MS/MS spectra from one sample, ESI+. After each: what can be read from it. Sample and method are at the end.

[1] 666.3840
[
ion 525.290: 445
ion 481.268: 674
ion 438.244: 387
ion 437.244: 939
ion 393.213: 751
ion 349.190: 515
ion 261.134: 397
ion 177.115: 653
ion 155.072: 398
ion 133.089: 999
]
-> Candidate ion formulas, none certain: C35H56NO11+ (93% of fragment height). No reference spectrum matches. RT = 5.0 min

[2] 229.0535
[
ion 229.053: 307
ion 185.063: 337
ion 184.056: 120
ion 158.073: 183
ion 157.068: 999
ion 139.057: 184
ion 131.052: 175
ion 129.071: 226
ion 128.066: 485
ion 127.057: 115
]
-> Losses from the precursor: CO2 to 185.063. Candidate ion formulas, none certain: C10H13O4S+ (73% of fragment height). The first would be C10H12O4S as [M+H]+. Under C10H13O4S+: main product ions: 185.063 C9H13O2S+, 157.068 C8H13OS+, 139.057 C8H11S+, 131.052 C6H11OS+, 127.057 C7H11S+. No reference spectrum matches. RT = 5.1 min

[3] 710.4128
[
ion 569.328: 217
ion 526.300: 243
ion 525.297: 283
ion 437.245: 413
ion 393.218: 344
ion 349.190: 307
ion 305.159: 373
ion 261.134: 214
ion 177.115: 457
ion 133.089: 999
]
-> No formula scored well. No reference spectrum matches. RT = 5.1 min

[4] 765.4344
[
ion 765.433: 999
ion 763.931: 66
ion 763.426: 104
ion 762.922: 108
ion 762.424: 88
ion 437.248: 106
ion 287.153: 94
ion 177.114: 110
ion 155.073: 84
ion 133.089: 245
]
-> Ion formula probably C37H65O16+. This scan alone may not settle the call. RT = 5.1 min

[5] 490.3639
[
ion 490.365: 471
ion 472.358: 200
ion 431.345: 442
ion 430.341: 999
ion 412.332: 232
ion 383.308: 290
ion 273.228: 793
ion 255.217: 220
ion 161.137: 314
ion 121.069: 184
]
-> Losses from the precursor: H2O to 472.358, C2H4O2 to 430.341. No formula scored well. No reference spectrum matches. RT = 6.2 min

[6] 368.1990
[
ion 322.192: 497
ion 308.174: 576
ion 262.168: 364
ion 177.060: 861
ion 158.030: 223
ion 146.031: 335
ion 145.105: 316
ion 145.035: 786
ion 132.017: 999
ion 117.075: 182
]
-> Losses from the precursor: CH2O2 to 322.192. No formula scored well. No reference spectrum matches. RT = 6.6 min

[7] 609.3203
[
ion 609.317: 354
ion 485.244: 472
ion 484.238: 999 C27H34NO7+
ion 331.161: 443 C13H23N4O6+
ion 317.145: 914 C12H21N4O6+
ion 303.188: 277
ion 301.152: 315
ion 299.130: 258
ion 168.101: 457 C9H14NO2+
ion 133.084: 435
]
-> Ion C33H45N4O7+, likely [M+H]+ of C33H44N4O7; structure open. This scan alone may not settle the call. RT = 6.7 min.
Candidates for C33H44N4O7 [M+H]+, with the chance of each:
  CCC1=C(C)C(Cc2[nH]c(Cc3[nH]c(CC4NC(=O)C(C)=C4CCO)c(C)c3CCC(=O)O)c(CCC(=O)O)c2C)NC1=O 0.10
  not listed 0.90

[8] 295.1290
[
ion 187.072: 131 C7H11N2O4+
ion 173.058: 181 C11H9O2+
ion 171.079: 115 C12H11O+
ion 149.058: 279 C9H9O2+
ion 147.079: 359 C10H11O+
ion 122.067: 157
ion 121.064: 999 C8H9O+
ion 108.052: 88
ion 107.048: 862 C7H7O+
ion 103.055: 162 C8H7+
]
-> Ion formula probably C14H19N2O5+. RT = 6.8 min

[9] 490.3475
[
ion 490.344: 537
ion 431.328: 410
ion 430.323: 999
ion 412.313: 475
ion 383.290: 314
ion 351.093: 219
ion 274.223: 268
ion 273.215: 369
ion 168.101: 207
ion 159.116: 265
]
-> Losses from the precursor: C2H4O2 to 430.323. No formula scored well. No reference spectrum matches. RT = 6.8 min

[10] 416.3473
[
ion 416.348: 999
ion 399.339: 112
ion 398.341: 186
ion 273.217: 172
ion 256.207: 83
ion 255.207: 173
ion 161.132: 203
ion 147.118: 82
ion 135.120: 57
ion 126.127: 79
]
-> Ion formula C27H46NO2+; adduct and structure open. This scan alone may not settle the call. RT = 6.8 min

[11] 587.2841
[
ion 587.288: 521 C33H39N4O6+ precursor
ion 585.265: 90
ion 348.198: 84 C23H26NO2+
ion 300.141: 155
ion 299.138: 999
ion 297.122: 189
ion 286.126: 84
ion 271.135: 95 C17H19O3+
ion 255.149: 136 C16H19N2O+
ion 201.056: 83 C12H9O3+
]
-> Ion formula probably C33H39N4O6+. This scan alone may not settle the call. RT = 6.9 min.
Candidates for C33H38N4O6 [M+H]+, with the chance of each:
  CC=C1C(=Cc2[nH]c(C=c3[nH]c(=CC4=NC(=O)C(CC)=C4C)c(C)c3CCC(=O)O)c(CCC(=O)O)c2C)N=C(O)C1C 0.09
  CCC1=C(C)C(C=c2[nH]c(=Cc3[nH]c(C=C4NC(=O)C(C)=C4CC)c(C)c3CCC(=O)O)c(CCC(=O)O)c2C)=NC1=O 0.07
  not listed 0.84

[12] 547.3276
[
ion 547.327: 434 C32H43N4O4+ precursor
ion 424.255: 98 C25H34N3O3+
ion 423.244: 361
ion 422.241: 999 C25H32N3O3+
ion 388.258: 67 C22H34N3O3+
ion 362.223: 80 C23H28N3O+
ion 271.141: 86 C11H19N4O4+
ion 257.157: 66
ion 256.148: 85
ion 255.149: 346 C16H19N2O+
]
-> Ion C32H43N4O4+, likely [M+H]+ of C32H42N4O4; structure open. Class: Tetrapyrroles and derivatives. RT = 6.9 min

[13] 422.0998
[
ion 422.096: 94 C20H21ClNO7+ precursor
ion 376.061: 94 C18H15ClNO6+ (loss of C2H6O)
ion 318.051: 183 C16H13ClNO4+
ion 299.171: 65
ion 288.026: 451 C11H11ClNO6+
ion 287.031: 215
ion 286.027: 999 C15H9ClNO3+
ion 260.032: 121 C10H11ClNO5+
ion 258.032: 133 C14H9ClNO2+
ion 230.042: 105 C6H13ClNO6+
]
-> Likely O-Des[2-aminoethyl]-O-carboxymethyl dehydroamlodipine, CCOC(=O)c1c(COCC(=O)O)nc(C)c(C(=O)OC)c1-c1ccccc1Cl (C20H20ClNO7, [M+H]+). Class: Benzene and substituted derivatives. RT = 6.9 min.
Candidates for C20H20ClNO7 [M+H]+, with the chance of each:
  O-Des[2-aminoethyl]-O-carboxymethyl dehydroamlodipine, CCOC(=O)c1c(COCC(=O)O)nc(C)c(C(=O)OC)c1-c1ccccc1Cl 0.86
  not listed 0.14

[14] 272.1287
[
ion 272.132: 192
ion 225.111: 132
ion 202.057: 184
ion 201.056: 999 C12H9O3+ (loss of C4H9N)
ion 171.045: 418 C11H7O2+
ion 170.109: 128
ion 143.050: 455 C10H7O+
ion 136.075: 127 C8H10NO+
ion 135.045: 491 C8H7O2+
ion 115.054: 407 C9H7+
]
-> [M+H]+ of C16H17NO3; best candidate, uncertain: Piperyline, O=C(C=CC=Cc1ccc2c(c1)OCO2)N1CCCC1. Class: Benzodioxoles. RT = 6.9 min.
Candidates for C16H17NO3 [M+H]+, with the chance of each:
  Piperyline, O=C(C=CC=Cc1ccc2c(c1)OCO2)N1CCCC1 0.56
  not listed 0.44

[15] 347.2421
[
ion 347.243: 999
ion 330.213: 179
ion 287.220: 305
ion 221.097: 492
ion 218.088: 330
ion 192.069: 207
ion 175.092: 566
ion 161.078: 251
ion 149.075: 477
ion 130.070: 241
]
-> Losses from the precursor: C2H4O2 to 287.220. No formula scored well. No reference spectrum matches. RT = 7.1 min

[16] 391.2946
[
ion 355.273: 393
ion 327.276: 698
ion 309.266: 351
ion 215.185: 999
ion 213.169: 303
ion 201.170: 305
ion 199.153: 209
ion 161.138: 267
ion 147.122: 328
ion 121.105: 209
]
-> Losses from the precursor: 2 H2O to 355.273, CH2O2 + H2O to 327.276. No formula scored well. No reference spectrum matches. RT = 7.4 min

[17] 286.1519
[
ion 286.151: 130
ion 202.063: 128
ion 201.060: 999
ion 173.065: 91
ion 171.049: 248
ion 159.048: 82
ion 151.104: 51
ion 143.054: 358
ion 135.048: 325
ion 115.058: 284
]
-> Ion formula probably C16H20N3O2+. This scan alone may not settle the call. Some main peaks are unassigned, so the spectrum may be mixed. RT = 7.6 min

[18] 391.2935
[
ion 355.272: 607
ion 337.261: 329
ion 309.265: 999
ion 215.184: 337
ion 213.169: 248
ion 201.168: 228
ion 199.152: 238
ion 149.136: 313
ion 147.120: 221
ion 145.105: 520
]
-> Losses from the precursor: 2 H2O to 355.272, 3 H2O to 337.261. No formula scored well. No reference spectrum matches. RT = 7.8 min

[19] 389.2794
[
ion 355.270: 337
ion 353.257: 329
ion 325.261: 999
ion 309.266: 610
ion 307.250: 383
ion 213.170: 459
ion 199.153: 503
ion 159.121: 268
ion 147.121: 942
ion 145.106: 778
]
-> Losses from the precursor: 2 H2O to 353.257, CH2O2 + H2O to 325.261. No formula scored well. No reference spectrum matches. RT = 8.0 min

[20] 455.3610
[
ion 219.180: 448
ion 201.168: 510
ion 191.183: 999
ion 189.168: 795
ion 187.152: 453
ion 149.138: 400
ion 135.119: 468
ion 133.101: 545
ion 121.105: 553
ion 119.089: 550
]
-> By mass alone: 149.138 C5H17N4O+. No formula scored well. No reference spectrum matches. RT = 8.2 min

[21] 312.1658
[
ion 227.078: 334
ion 199.081: 137 C10H15O2S+
ion 197.067: 224
ion 170.068: 78
ion 169.068: 999 C9H13OS+
ion 161.064: 84 C7H13O2S+
ion 142.077: 91
ion 141.072: 540 C8H13S+
ion 131.053: 143 C6H11OS+
ion 115.059: 144 C6H11S+
]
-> Ion formula probably C16H26NO3S+. RT = 8.5 min

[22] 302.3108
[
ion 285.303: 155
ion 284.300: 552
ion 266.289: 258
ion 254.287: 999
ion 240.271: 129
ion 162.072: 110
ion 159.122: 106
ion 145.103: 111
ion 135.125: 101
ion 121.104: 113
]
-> Losses from the precursor: H2O to 284.300, 2 H2O to 266.289. No formula scored well. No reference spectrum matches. RT = 8.6 min

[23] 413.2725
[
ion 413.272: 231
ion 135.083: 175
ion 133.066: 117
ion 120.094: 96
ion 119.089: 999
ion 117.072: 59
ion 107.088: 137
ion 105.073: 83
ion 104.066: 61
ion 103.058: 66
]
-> Ion formula probably C23H38N2NaO3+. This ion alone may not settle the call. Some main peaks are unassigned, so the spectrum may be mixed. RT = 8.6 min

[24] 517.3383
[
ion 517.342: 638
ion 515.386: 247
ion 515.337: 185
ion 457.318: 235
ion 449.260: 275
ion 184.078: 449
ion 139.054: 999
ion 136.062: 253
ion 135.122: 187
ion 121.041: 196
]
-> Losses from the precursor: C2H4O2 to 457.318. No formula scored well. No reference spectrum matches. RT = 8.7 min

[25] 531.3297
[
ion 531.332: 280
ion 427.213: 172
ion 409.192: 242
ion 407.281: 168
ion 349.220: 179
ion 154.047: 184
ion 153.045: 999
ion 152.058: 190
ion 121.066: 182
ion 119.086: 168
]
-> No formula scored well. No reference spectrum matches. RT = 8.7 min

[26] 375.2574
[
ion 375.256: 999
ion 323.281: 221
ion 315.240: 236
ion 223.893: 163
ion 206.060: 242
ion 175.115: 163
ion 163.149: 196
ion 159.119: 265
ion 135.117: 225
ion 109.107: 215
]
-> Ion formula probably C23H35O4+. This scan alone may not settle the call. Some main peaks are unassigned, so the spectrum may be mixed. RT = 8.9 min

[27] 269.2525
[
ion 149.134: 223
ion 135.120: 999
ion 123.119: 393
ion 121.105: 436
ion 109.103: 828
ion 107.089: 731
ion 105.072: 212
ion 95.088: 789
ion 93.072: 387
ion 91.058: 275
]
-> By mass alone: 123.119 C9H15+. No formula scored well. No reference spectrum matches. RT = 9.1 min

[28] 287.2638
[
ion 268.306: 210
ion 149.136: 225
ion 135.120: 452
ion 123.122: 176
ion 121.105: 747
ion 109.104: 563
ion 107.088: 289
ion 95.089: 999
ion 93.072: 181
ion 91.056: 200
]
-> No formula scored well. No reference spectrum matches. RT = 9.1 min

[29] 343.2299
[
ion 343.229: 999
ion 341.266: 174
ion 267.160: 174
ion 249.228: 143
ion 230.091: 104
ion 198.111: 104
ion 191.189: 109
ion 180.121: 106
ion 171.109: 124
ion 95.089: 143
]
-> Ion formula probably C22H31O3+. This scan alone may not settle the call. Some main peaks are unassigned, so the spectrum may be mixed. RT = 9.4 min

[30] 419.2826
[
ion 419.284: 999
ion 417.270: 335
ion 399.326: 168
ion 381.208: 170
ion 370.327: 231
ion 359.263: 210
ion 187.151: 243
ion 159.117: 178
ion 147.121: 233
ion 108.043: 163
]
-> Ion formula probably C25H39O5+. This scan alone may not settle the call. Some main peaks are unassigned, so the spectrum may be mixed. RT = 9.4 min

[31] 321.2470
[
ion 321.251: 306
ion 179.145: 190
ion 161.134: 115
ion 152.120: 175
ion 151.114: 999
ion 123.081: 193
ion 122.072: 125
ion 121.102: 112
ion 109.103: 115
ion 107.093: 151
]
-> By mass alone: 121.102 C9H13+, 109.103 C8H13+. No formula scored well. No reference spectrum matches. RT = 9.4 min

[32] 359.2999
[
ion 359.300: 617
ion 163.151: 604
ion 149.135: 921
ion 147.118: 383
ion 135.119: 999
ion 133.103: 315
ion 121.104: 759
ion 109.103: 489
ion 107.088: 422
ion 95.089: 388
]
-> No formula scored well. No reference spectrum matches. RT = 9.8 min

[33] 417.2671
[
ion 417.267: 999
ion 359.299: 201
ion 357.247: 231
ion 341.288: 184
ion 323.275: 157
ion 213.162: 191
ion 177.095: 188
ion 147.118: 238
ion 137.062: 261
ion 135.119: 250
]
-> Ion formula probably C25H37O5+. This scan alone may not settle the call. RT = 9.8 min

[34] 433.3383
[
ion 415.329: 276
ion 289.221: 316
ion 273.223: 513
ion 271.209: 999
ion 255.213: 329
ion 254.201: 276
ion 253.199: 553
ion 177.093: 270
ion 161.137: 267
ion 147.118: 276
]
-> Losses from the precursor: H2O to 415.329. No formula scored well. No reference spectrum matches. RT = 9.9 min

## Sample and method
Organism: Homo sapiens
Instrument: maXis
Study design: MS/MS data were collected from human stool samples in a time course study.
Method: maXis instrument, MS/MS
Material: stool
Study: Human Stool Study from Human Stool
